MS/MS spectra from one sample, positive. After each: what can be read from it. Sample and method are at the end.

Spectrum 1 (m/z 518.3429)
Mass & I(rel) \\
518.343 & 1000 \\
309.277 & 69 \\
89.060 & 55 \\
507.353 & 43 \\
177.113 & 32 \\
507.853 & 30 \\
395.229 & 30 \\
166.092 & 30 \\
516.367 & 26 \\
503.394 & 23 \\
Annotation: Low-mass fragments fit 89.060 C4H9O2+. Often a marker: 89.060 (polyethylene glycol unit); isomers are possible. Retention 452 s.

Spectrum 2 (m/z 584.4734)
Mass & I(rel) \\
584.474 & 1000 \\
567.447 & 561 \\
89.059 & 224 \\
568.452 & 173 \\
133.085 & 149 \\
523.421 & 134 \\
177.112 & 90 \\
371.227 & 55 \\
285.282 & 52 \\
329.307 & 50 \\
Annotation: Tentatively CCCCCCCCCCCCCCOCCOCCOCCOCCOCCOCCOCCOCCO or a related isomer (C30H62O9, [M+NH4]+). A better scan would help confirm this. Retention 426 s.
Fragment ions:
m/z 89.059 C4H9O2+
m/z 177.112 C8H17O4+
m/z 371.227 C16H35O9+
m/z 523.421 C28H59O8+
m/z 567.447 C30H63O9+
m/z 584.474 C30H66NO9+ precursor
Structure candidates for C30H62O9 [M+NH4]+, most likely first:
0.62 CCCCCCCCCCCCCCOCCOCCOCCOCCOCCOCCOCCOCCO
0.38 something else

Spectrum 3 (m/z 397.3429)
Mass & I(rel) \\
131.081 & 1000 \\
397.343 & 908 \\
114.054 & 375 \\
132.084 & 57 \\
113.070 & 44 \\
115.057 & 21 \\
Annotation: Ion C23H45N2O3+, likely [M+H]+ of C23H44N2O3; structure open. Retention 441 s.
Fragment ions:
m/z 113.070 C5H9N2O+
m/z 114.054 C5H8NO2+
m/z 131.081 C5H11N2O2+
m/z 397.343 C23H45N2O3+ precursor
Structure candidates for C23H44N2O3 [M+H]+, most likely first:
0.16 CCCCCCCCCCCCCCCCCC(=O)NCCN1CCOC1=O (in silico)
0.84 something else

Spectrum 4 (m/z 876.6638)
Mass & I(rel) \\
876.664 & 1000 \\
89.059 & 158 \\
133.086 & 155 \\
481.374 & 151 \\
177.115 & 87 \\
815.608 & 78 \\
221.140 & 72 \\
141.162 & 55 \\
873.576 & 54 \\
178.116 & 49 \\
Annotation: Tentative composition C44H94NO15+. A better scan would help confirm this. Retention 456 s.
Fragment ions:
m/z 89.059 C4H9O2+
m/z 133.086 C6H13O3+
m/z 177.115 C11H15NO+•
m/z 221.140 C10H21O5+
m/z 481.374 C25H53O8+
m/z 815.608 C42H87O14+
m/z 876.664 C44H94NO15+ precursor

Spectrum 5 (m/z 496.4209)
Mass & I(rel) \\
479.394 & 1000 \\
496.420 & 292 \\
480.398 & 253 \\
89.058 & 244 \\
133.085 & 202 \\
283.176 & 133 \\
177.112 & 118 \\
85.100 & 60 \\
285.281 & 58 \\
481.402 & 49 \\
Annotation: Tentatively 3,6,9,12,15,18-Hexaoxadotriacontan-1-ol, CCCCCCCCCCCCCCOCCOCCOCCOCCOCCOCCO or a related isomer (C26H54O7, [M+NH4]+). Retention 428 s.
Fragment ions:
m/z 283.176 C12H27O7+
m/z 479.394 C26H55O7+
m/z 496.420 C26H58NO7+ precursor
Structure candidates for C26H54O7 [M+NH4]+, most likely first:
0.67 3,6,9,12,15,18-Hexaoxadotriacontan-1-ol, CCCCCCCCCCCCCCOCCOCCOCCOCCOCCOCCO
0.33 something else

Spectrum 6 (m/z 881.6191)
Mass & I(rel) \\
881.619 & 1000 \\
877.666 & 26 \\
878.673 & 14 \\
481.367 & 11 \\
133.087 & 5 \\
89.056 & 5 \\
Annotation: Tentative composition C44H90NaO15+. Another ion of the same compound would help confirm this. Retention 455 s.

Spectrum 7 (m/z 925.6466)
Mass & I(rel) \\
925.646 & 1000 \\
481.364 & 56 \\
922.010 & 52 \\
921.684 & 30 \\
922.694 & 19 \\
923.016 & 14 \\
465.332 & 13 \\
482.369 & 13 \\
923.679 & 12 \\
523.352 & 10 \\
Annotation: Tentative composition C46H94NaO16+. Another ion of the same compound would help confirm this. Retention 455 s.

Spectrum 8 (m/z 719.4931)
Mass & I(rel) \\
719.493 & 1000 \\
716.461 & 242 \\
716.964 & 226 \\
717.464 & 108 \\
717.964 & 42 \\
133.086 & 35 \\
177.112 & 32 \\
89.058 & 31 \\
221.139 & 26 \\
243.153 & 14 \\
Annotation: Tentative composition C36H72NaO12+. Retention 440 s.

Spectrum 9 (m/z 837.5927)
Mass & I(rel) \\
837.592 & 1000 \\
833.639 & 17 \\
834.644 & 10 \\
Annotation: Tentative composition C42H86NaO14+. Another ion of the same compound would help confirm this. Retention 456 s.

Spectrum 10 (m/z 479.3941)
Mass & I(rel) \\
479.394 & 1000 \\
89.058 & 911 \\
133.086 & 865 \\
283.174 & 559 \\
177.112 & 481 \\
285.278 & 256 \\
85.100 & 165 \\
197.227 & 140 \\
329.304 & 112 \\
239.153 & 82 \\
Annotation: Ion C26H55O7+, likely [M+H]+ of C26H54O7; structure open. Retention 427 s.
Fragment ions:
m/z 197.227 C14H29+
m/z 283.174 C12H27O7+
m/z 285.278 C18H37O2+
m/z 479.394 C26H55O7+ precursor
Structure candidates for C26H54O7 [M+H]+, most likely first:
0.47 3,6,9,12,15,18-Hexaoxadotriacontan-1-ol, CCCCCCCCCCCCCCOCCOCCOCCOCCOCCOCCO
0.53 something else

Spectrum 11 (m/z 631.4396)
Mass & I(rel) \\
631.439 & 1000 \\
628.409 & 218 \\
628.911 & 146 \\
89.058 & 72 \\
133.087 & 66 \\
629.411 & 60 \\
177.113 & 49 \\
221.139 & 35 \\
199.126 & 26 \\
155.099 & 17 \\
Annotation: Tentative composition C32H64NaO10+. Retention 444 s.

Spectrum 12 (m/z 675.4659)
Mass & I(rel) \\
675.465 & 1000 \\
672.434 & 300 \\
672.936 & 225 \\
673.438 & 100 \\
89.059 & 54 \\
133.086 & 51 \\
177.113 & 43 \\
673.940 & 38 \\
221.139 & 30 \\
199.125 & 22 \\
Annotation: Tentative composition C34H68NaO11+. Retention 442 s.

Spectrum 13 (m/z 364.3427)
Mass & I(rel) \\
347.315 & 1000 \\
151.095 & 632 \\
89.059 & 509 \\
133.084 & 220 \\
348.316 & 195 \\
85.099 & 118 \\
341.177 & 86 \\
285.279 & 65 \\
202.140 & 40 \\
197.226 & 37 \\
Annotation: Tentative composition C20H46NO4+. Another ion of the same compound would help confirm this. Retention 431 s.

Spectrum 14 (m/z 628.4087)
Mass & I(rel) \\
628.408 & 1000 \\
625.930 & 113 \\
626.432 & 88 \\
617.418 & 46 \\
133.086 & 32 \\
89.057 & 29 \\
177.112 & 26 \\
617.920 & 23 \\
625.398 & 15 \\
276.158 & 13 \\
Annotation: Tentative composition C30H62NO10S+. A better scan would help confirm this. Retention 446 s.

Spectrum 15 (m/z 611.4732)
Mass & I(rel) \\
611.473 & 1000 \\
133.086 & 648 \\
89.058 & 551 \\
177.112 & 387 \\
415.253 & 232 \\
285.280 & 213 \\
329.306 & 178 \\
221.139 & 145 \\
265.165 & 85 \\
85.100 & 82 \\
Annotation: [M+H]+ of C32H66O10; probably CCCCCCCCCCCCCCOCCOCCOCCOCCOCCOCCOCCOCCOCCO or a near isomer. Class: Organooxygen compounds. Retention 424 s.
Fragment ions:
m/z 133.086 C6H13O3+
m/z 177.112 C8H17O4+
m/z 221.139 C10H21O5+
m/z 265.165 C12H25O6+
m/z 285.280 C18H37O2+
m/z 329.306 C20H41O3+
m/z 415.253 C18H39O10+
m/z 611.473 C32H67O10+ precursor
Structure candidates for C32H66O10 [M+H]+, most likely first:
0.72 CCCCCCCCCCCCCCOCCOCCOCCOCCOCCOCCOCCOCCOCCO
0.28 something else

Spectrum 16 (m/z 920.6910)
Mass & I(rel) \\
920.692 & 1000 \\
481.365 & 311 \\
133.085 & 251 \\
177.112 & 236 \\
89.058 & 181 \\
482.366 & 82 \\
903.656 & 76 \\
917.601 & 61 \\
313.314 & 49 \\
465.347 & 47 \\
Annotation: Tentative composition C46H98NO16+. A better scan would help confirm this. Retention 454 s.

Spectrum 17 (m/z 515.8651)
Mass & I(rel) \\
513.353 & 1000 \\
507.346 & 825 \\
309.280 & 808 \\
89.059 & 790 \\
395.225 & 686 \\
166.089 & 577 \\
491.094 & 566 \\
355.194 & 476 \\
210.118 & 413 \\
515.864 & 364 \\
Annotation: Low-mass fragments fit 89.059 C4H9O2+. Often a marker: 89.059 (polyethylene glycol unit); isomers are possible. Retention 452 s.

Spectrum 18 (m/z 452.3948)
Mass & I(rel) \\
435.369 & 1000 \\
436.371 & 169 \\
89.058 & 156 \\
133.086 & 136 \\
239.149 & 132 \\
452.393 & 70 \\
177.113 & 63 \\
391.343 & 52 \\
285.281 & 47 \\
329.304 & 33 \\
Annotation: Tentatively CCCCCCCCCCCCCCOCCOCCOCCOCCOCCO or a related isomer (C24H50O6, [M+NH4]+). Class: Organooxygen compounds. Retention 430 s.
Fragment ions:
m/z 239.149 C10H23O6+
m/z 391.343 C22H47O5+
m/z 435.369 C24H51O6+
m/z 452.393 C24H54NO6+ precursor
Structure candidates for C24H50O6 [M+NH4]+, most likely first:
0.66 CCCCCCCCCCCCCCOCCOCCOCCOCCOCCO
0.34 something else

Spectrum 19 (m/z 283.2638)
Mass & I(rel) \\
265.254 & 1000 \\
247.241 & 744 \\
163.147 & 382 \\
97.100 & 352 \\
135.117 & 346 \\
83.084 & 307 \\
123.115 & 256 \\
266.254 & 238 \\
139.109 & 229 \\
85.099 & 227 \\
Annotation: Ion formula C18H35O2+; adduct and structure open. A better scan would help confirm this. Retention 454 s.

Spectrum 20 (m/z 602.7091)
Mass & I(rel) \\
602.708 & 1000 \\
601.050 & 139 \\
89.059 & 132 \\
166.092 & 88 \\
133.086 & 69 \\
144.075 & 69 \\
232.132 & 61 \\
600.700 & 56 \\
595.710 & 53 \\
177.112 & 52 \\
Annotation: Low-mass fragments fit 133.086 C6H13O3+, 89.059 C4H9O2+. Often a marker: 133.086 (polyethylene glycol unit), 89.059 (polyethylene glycol unit); isomers are possible. Retention 434 s.

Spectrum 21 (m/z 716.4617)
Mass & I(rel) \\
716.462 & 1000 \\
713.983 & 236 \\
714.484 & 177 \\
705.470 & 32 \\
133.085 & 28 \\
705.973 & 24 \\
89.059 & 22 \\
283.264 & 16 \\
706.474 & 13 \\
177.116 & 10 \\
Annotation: Tentative composition C34H70NO12S+. A better scan would help confirm this. Retention 442 s.

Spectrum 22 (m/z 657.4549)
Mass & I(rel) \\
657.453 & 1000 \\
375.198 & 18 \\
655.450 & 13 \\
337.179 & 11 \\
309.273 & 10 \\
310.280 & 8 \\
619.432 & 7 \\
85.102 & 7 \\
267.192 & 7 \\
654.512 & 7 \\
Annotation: Tentative composition C34H66NaO10+. A better scan would help confirm this. Retention 450 s.

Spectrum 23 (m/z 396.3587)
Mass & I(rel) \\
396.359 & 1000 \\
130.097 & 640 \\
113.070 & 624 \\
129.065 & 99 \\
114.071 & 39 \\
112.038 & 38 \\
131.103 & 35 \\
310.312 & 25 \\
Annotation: Tentative composition C23H46N3O2+. A better scan would help confirm this. Retention 430 s.

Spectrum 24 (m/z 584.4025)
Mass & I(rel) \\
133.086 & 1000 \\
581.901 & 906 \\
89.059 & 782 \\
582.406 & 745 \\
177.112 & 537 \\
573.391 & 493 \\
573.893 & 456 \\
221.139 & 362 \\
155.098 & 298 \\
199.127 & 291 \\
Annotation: Tentative composition C28H58NO11+. This spectrum alone may not be enough to confirm it. Retention 447 s.

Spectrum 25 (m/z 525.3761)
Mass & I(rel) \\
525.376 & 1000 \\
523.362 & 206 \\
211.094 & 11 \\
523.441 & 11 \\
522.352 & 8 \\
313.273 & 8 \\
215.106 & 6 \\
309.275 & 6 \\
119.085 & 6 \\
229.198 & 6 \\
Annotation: Ion C28H54NaO7+, likely [M+Na]+ of C28H54O7; structure open. Retention 453 s.

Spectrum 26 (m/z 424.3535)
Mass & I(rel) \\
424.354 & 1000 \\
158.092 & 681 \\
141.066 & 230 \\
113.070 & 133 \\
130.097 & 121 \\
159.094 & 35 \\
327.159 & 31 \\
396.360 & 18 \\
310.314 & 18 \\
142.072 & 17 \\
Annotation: Tentative composition C24H46N3O3+. A better scan would help confirm this. Retention 435 s.
Fragment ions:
m/z 113.070 C5H9N2O+
m/z 130.097 C5H12N3O+
m/z 141.066 C6H9N2O2+
m/z 158.092 C6H12N3O2+
m/z 424.354 C24H46N3O3+ precursor

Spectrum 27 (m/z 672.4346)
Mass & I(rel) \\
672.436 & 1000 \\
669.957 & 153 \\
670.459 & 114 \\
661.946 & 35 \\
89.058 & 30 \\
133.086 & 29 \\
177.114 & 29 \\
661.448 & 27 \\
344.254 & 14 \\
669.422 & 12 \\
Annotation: Low-mass fragments fit 133.086 C6H13O3+. Often a marker: 133.086 (polyethylene glycol unit); isomers are possible. Retention 444 s.

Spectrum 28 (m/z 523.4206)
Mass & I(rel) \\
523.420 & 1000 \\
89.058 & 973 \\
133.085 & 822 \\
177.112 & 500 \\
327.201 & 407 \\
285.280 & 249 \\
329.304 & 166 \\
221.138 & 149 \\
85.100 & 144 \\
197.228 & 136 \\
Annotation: Ion C28H59O8+, likely [M+H]+ of C28H58O8; structure open. Class: Organooxygen compounds. Retention 427 s.
Fragment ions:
m/z 85.100 C6H13+
m/z 285.280 C18H37O2+
m/z 327.201 C14H31O8+
m/z 329.304 C20H41O3+
m/z 523.420 C28H59O8+ precursor
Structure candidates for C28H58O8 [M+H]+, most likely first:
0.45 CCCCCCCCCCCCCCOCCOCCOCCOCCOCCOCCOCCO
0.55 something else

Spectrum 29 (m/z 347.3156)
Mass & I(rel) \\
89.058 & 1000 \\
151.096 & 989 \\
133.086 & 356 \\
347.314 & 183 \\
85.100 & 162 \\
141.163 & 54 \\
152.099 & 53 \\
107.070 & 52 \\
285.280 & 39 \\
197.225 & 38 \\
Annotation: Ion C20H43O4+, likely [M+H]+ of C20H42O4; structure open. A better scan would help confirm this. Retention 431 s.
Fragment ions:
m/z 107.070 C4H11O3+
m/z 151.096 C6H15O4+
m/z 347.314 C20H43O4+ precursor
Structure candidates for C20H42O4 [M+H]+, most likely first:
0.35 2-[2-(2-tetradecoxyethoxy)ethoxy]ethanol, CCCCCCCCCCCCCCOCCOCCOCCO
0.03 2-[2-(2-tetradecan-5-yloxyethoxy)ethoxy]ethanol, CCCCCCCCCC(CCCC)OCCOCCOCCO
0.62 something else

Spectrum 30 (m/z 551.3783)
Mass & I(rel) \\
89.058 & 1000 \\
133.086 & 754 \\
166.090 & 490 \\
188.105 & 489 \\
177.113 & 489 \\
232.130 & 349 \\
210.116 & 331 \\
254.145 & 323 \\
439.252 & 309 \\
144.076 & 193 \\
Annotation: Low-mass fragments fit 144.076 C5H10N3O2+, 133.086 C6H13O3+. Often a marker: 133.086 (polyethylene glycol unit); isomers are possible. Retention 449 s.

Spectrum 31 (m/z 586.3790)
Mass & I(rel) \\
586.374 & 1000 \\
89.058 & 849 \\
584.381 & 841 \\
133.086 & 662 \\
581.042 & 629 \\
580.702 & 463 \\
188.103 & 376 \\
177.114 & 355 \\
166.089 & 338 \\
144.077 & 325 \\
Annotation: Low-mass fragments fit 144.077 C5H10N3O2+, 133.086 C6H13O3+. Often a marker: 133.086 (polyethylene glycol unit); isomers are possible. Retention 435 s.

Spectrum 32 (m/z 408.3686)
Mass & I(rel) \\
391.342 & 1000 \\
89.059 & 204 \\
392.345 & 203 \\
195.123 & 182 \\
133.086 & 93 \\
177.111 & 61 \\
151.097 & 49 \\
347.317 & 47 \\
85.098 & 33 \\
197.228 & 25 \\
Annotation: Tentative composition C22H50NO5+. Another ion of the same compound would help confirm this. Retention 430 s.
Fragment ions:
m/z 151.097 C6H15O4+
m/z 195.123 C8H19O5+
m/z 347.317 C20H43O4+
m/z 391.342 C22H47O5+

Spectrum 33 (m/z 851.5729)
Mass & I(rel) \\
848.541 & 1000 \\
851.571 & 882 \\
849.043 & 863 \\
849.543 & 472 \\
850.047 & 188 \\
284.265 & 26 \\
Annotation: Tentative composition C42H84NaO15+. Another ion of the same compound would help confirm this. Retention 437 s.

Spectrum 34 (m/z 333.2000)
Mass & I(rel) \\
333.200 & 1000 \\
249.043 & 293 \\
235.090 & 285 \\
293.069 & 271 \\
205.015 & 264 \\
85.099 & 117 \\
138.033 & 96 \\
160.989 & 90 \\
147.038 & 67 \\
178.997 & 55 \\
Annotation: Likely calcium adduct ion: CaC13H33N4OS+. Retention 424 s.
